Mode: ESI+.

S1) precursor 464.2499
147.1172	100	C11H15+
387.2048	35
119.0862	20	C9H11+
105.0700	13	C8H9+
148.1203	12
265.1807	12	C16H25O3+
205.1595	11	C14H21O+
91.0543	11	C7H7+
207.1404	9
187.1505	9
Assignment: Best ion formula, uncertain: C21H38NO10+. (p = 0.66). tR 289 s.

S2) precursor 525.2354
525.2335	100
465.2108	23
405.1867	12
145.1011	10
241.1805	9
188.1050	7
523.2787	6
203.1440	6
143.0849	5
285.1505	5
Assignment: Best ion formula, uncertain: C26H37O11+. This scan alone may not settle the call. tR 284 s.

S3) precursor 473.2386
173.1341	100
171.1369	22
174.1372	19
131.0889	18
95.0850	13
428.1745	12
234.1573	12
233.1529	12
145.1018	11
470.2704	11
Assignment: Best ion formula, uncertain: C23H37O10+. tR 301 s.

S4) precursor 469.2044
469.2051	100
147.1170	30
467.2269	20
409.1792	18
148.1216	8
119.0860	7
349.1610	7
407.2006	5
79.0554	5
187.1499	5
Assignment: Composition C21H34NaO10+; not identified further. This scan alone may not settle the call. tR 287 s.

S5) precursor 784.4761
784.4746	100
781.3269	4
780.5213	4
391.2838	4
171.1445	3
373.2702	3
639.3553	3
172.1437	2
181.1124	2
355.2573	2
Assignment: Best ion formula, uncertain: C36H72NaO16+. The selected precursor is its M+1 isotope peak. tR 300 s.

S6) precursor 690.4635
171.1385	100	C10H19O2+ (*CCOC(=O)CCCCCCC)
690.4643	83	precursor
673.4380	14	C32H65O14+ (loss of NH3)
172.1409	9
89.0598	6	C4H9O2+ (*CCOCCO)
133.0867	6	C6H13O3+ (*CCOCCOCCO)
674.4391	5
177.1123	3
Assignment: [M+NH4]+ of C32H64O14, probably CCCCCCCC(=O)OCCOCCOCCOCCOCCOCCOCCOCCOCCOCCOCCOCCO. (p = 0.78). tR 297 s.
Possible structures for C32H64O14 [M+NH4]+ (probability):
- CCCCCCCC(=O)OCCOCCOCCOCCOCCOCCOCCOCCOCCOCCOCCOCCO 0.78
- none of these 0.22

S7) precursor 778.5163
171.1384	100	C10H19O2+ (*CCOC(=O)CCCCCCC)
778.5170	99	precursor
133.0868	13	C6H13O3+ (*CCOCCOCCO)
761.4891	12	C36H73O16+ (loss of NH3)
172.1420	10
89.0603	8	C4H9O2+ (*CCOCCO)
177.1122	4
762.4977	3
215.1657	3
Assignment: [M+NH4]+ of C36H72O16, probably CCCCCCCC(=O)OCCOCCOCCOCCOCCOCCOCCOCCOCCOCCOCCOCCOCCOCCO. (p = 0.72). tR 299 s.
Possible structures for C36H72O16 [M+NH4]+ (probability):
- CCCCCCCC(=O)OCCOCCOCCOCCOCCOCCOCCOCCOCCOCCOCCOCCOCCOCCO 0.72
- CCCCC(CC)C(=O)OCCOCCOCCOCCOCCOCCOCCOCCOCCOCCOCCOCCOCCOCCO 0.04
- none of these 0.24

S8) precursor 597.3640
180.1015	100	C10H14NO2+
305.1928	28
300.1962	11	C19H26NO2+
479.2265	11
597.3651	11	precursor
539.2509	10
355.1769	10	C19H23N4O3+
559.2656	9
289.1805	9	C18H25O3+
173.0972	9	C12H13O+
Assignment: Tentatively Stercobilinogen, CCC1C(=O)NC(Cc2[nH]c(Cc3[nH]c(CC4NC(=O)C(C)C4CC)c(C)c3CCC(=O)O)c(CCC(=O)O)c2C)C1C (C33H48N4O6, [M+H]+). This scan alone may not settle the call. (p = 0.66). tR 284 s.
Possible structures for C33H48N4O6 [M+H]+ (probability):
- Stercobilinogen, CCC1C(=O)NC(Cc2[nH]c(Cc3[nH]c(CC4NC(=O)C(C)C4CC)c(C)c3CCC(=O)O)c(CCC(=O)O)c2C)C1C 0.66
- none of these 0.34

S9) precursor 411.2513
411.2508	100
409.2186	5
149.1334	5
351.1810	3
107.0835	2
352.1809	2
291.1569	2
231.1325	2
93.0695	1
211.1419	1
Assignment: Best ion formula, uncertain: C24H36NaO4+. This scan alone may not settle the call. tR 304 s.

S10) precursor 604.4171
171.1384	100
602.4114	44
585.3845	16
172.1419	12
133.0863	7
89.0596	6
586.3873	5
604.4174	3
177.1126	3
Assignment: By mass alone: 171.1384 C10H19O2+, 133.0863 C6H13O3+, 89.0596 C4H9O2+. No confident formula. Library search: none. tR 295 s.

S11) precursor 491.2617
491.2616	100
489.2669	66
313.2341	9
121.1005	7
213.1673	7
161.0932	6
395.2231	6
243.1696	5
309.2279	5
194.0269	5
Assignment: Best ion formula, uncertain: C25H40NaO8+. tR 292 s.

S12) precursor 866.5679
171.1391	100	C10H19O2+
866.5724	56	precursor
133.0848	14
172.1409	14
89.0603	6	C4H9O2+
173.1477	5
727.4152	4
850.5313	3
309.2556	3
788.3746	3
Assignment: Tentatively CCCCCCCC(=O)OCCOCCOCCOCCOCCOCCOCCOCCOCCOCCOCCOCCOCCOCCOCCOCCO (C40H80O18, [M+NH4]+). Likely class: Fatty Acyls. This scan alone may not settle the call. (p = 0.68). tR 300 s.
Possible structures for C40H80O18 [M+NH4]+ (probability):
- CCCCCCCC(=O)OCCOCCOCCOCCOCCOCCOCCOCCOCCOCCOCCOCCOCCOCCOCCOCCO 0.68
- none of these 0.32

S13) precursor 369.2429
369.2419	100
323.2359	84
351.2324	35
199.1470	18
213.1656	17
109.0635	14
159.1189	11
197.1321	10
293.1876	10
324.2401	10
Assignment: Composition C24H33O3+; not identified further. This scan alone may not settle the call. tR 282 s.

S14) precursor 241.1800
241.1813	100	precursor
141.1280	31	C9H17O+
181.1582	20	C12H21O+ (loss of C2H4O2)
81.0705	14	C6H9+
199.1692	5	C12H23O2+ (loss of C2H2O)
163.1449	5
142.1299	4
113.0951	4
79.0498	3
123.0857	3
Assignment: Composition C14H25O3+; not identified further. This scan alone may not settle the call. (p = 0.93). tR 288 s.

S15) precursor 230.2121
230.2128	100	precursor
202.2164	64	C12H28NO+ (loss of CO)
212.2015	23	C13H26NO+ (loss of H2O)
203.2213	15
83.0840	8
214.0586	6
173.0936	6
159.0733	5
109.1029	4
185.2072	3
Assignment: Composition C13H28NO2+; not identified further. This scan alone may not settle the call. (p = 0.95). tR 306 s.

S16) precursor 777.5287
371.2575	100	C24H35O3+
389.2702	63	C24H37O4+
325.2547	51
372.2632	26
390.2743	23
353.2455	22
326.2577	15
147.1179	8	C11H15+
307.2426	8	C23H31+
335.2411	8
Assignment: Best ion formula, uncertain: C48H73O8+. This scan alone may not settle the call. (p = 0.81). tR 306 s.

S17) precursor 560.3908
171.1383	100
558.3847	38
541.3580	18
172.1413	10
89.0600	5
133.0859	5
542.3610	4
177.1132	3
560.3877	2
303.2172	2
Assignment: By mass alone: 171.1383 C10H19O2+, 133.0859 C6H13O3+, 89.0600 C4H9O2+. No confident formula. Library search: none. tR 294 s.

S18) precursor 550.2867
173.1328	100	C13H17+
233.1556	58
473.2404	36
131.0854	27	C10H11+
231.1743	27	C16H23O+
493.2394	25
145.1027	24
547.3478	20
433.2169	17
471.2520	16
Assignment: Best ion formula, uncertain: C25H44NO12+. This scan alone may not settle the call. (p = 0.88). tR 301 s.

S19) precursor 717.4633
171.1381	100	C10H19O2+ (*CCOC(=O)CCCCCCC)
717.4652	16	precursor
172.1414	13
133.0861	12	C6H13O3+ (*CCOCCOCCO)
89.0601	6	C4H9O2+ (*CCOCCO)
177.1131	4
215.1656	2
Assignment: [M+H]+ of C34H68O15, probably CCCCCCCC(=O)OCCOCCOCCOCCOCCOCCOCCOCCOCCOCCOCCOCCOCCO. (p = 0.75). tR 298 s.
Possible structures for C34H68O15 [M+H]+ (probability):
- CCCCCCCC(=O)OCCOCCOCCOCCOCCOCCOCCOCCOCCOCCOCCOCCOCCO 0.75
- none of these 0.25

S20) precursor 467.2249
171.1377	100	C10H19O2+
467.2268	41	precursor
147.1164	16	C11H15+
407.2098	12
453.3064	12
172.1416	5
391.1494	5
89.0596	4	C4H9O2+
347.1873	4
119.0850	4
Assignment: Best ion formula, uncertain: C22H36NaO9+. This scan alone may not settle the call. (p = 0.76). tR 290 s.

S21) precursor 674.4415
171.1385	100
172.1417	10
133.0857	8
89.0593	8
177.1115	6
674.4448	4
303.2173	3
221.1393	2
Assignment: By mass alone: 171.1385 C10H19O2+, 133.0857 C6H13O3+, 89.0593 C4H9O2+. No confident formula. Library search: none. tR 297 s.

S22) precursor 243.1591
123.1160	100	C9H15+
81.0703	32	C6H9+
82.0719	9
183.1415	7
141.1254	6
124.1150	5
96.0886	4
83.0824	4
190.1773	4
125.1216	3
Assignment: Ion C13H23O4+, likely [M+H]+ of C13H22O4; structure open. This scan alone may not settle the call. (p = 0.88). tR 296 s.

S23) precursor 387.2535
369.2426	100	C24H33O3+ (loss of H2O)
387.2536	68	precursor
323.2379	34	C23H31O+ (loss of CH2O2 + H2O)
370.2456	23
351.2317	22	C24H31O2+ (loss of 2 H2O)
97.0647	9	C6H9O+
333.2218	8	C24H29O+ (loss of 3 H2O)
324.2408	7
109.0641	6	C7H9O+
352.2380	5
Assignment: [M+H]+ of C24H34O4; a weak lead is 3,12-Dioxochol-4-en-24-oic Acid, CC(CCC(=O)O)C1CCC2C3CCC4=CC(=O)CCC4(C)C3CC(=O)C12C or something close to it. (p = 0.51). tR 282 s.
Possible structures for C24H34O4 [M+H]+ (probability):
- 3,12-Dioxochol-4-en-24-oic Acid, CC(CCC(=O)O)C1CCC2C3CCC4=CC(=O)CCC4(C)C3CC(=O)C12C 0.40
- CC12CCC(=O)C=C1CCC1C2CCC2(C)C1C1CCC1C2(O)CCC(=O)O 0.03
- none of these 0.57

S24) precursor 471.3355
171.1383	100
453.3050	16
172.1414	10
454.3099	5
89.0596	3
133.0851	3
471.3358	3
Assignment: By mass alone: 171.1383 C10H19O2+. Ranked ion formulas (unconfirmed): C24H47N4O3S+ (score 0.21, explains 67%). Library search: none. tR 291 s.

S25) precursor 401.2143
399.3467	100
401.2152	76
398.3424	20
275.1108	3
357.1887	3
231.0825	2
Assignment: Composition C18H34NaO8+; not identified further. This scan alone may not settle the call. tR 290 s.

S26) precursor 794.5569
411.2507	100
371.2586	42	C24H35O3+
406.2956	32	C24H40NO4+
389.2689	24	C24H37O4+
325.2525	15	C23H33O+
372.2621	10
412.2542	9
407.2998	7
353.2499	5
390.2696	5
Assignment: Best ion formula, uncertain: C48H76NO8+. Another ion of the same compound would help confirm this. (p = 0.89). tR 305 s.

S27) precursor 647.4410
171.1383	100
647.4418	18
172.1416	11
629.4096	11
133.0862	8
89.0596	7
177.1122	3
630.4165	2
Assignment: By mass alone: 171.1383 C10H19O2+, 133.0862 C6H13O3+, 89.0596 C4H9O2+. Ranked ion formulas (unconfirmed): C40H59N2O5+ (score 0.14, explains 76%). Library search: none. tR 297 s.

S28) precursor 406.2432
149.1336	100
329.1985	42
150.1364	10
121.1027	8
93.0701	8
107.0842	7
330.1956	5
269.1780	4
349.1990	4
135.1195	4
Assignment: Best ion formula, uncertain: C19H36NO8+. This scan alone may not settle the call. tR 309 s.

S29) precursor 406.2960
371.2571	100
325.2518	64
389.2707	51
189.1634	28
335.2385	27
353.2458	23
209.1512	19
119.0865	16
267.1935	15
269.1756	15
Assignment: Ion C24H40NO4+, likely [M+NH4]+ of C24H36O4; structure open. tR 306 s.

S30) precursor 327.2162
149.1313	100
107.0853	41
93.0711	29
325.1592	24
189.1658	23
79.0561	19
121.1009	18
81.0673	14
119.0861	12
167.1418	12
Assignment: Best ion formula, uncertain: C18H31O5+. This scan alone may not settle the call. tR 308 s.

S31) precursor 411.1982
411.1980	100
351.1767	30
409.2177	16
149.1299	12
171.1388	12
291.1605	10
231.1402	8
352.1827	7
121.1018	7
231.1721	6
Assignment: Composition C19H32NaO8+; not identified further. This scan alone may not settle the call. tR 303 s.

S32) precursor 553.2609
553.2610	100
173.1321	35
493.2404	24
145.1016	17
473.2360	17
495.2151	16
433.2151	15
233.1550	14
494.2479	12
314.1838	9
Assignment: Composition C26H42NaO11+; not identified further. This scan alone may not settle the call. tR 303 s.

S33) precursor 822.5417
171.1384	100	C10H19O2+
822.5392	64	precursor
89.0595	11	C4H9O2+
172.1421	8
133.0851	6	C6H13O3+
177.1097	5
805.5129	4
703.4252	4
801.4019	3
779.3810	3
Assignment: Best ion formula, uncertain: C38H80NO17+. Another ion of the same compound would help confirm this. (p = 0.61). tR 300 s.

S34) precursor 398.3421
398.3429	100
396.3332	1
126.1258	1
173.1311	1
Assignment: Composition C27H44NO+; not identified further. tR 286 s.

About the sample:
Organism: Homo sapiens
Instrument: maXis impact HD
Preparation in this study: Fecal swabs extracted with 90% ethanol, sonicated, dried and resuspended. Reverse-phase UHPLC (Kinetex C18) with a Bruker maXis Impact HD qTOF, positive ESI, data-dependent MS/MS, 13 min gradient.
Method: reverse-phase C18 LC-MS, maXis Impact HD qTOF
Extract: 90% ethanol-water
Material: stool (fecal swab)
Study: American Gut Phase 1 - Metabolomics
